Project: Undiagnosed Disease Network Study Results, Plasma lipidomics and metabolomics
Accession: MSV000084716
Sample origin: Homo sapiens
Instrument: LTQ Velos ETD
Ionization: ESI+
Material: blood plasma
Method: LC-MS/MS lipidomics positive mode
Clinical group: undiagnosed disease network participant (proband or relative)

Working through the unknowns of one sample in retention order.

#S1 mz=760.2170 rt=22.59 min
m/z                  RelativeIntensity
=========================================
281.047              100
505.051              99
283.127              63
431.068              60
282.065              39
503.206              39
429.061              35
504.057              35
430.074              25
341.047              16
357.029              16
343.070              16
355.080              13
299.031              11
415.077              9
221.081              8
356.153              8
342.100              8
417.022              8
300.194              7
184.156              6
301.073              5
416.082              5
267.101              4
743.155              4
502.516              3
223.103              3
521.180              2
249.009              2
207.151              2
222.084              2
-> Reads as siloxane background ion. This scan alone may not settle the call. Estimated probability 0.93.

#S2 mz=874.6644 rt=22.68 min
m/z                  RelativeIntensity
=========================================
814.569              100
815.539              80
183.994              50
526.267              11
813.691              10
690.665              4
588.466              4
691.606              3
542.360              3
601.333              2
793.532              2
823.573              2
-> Tentative composition C52H93NO7P+. This scan alone may not settle the call. Some main peaks are unassigned, so the spectrum may be mixed.

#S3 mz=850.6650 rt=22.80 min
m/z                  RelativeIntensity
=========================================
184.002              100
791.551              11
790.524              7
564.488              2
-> Likely formula C50H92NO7P ([M+H]+, ion C50H93NO7P+). This scan alone may not settle the call. Estimated probability 0.74.

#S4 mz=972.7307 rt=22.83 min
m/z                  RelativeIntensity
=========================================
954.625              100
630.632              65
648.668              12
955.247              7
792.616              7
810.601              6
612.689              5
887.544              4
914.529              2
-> The ion is C54H102NO13+. This scan alone may not settle the call.

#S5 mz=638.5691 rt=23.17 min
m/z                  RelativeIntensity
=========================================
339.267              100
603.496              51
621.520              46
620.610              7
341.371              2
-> Likely formula C39H72O5 ([M+NH4]+, ion C39H76NO5+). Class: Glycerolipids. This scan alone may not settle the call. Estimated probability 0.81.
Assigned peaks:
339.267 C24H35O+

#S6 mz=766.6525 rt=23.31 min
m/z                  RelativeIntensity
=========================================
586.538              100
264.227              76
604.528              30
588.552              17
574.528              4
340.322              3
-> Likely formula C46H89NO8 ([M+H-H2O]+, ion C46H88NO7+). This scan alone may not settle the call. Estimated probability 0.92.
Assigned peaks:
586.538 C35H72NO5+
604.528 C38H70NO4+

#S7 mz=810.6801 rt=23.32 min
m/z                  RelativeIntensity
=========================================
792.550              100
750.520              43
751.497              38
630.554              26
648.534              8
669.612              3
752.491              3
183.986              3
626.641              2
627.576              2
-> Tentative composition C48H92NO8+. This scan alone may not settle the call. Some main peaks are unassigned, so the spectrum may be mixed.

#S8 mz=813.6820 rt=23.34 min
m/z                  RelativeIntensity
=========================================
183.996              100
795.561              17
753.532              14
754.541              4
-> Tentative composition C47H94N2O6P+. This scan alone may not settle the call.
